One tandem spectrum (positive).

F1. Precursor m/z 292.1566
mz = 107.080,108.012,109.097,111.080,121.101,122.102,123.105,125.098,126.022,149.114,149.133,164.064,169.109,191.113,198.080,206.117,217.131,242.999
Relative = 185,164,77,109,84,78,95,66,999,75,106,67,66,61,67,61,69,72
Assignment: Tentatively the lipid FA 11:1 amide of taurine (C13H25NO4S, [M+H]+). tR 3.2 min.
Assigned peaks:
  m/z 111.080 C7H11O+
  m/z 121.101 C9H13+
  m/z 126.022 C2H8NO3S+
  m/z 149.133 C11H17+
  m/z 206.117 C12H16NO2+ (CH10O2S lost)

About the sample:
Source given for the study: animalia
Acquired on: maXis
Preparation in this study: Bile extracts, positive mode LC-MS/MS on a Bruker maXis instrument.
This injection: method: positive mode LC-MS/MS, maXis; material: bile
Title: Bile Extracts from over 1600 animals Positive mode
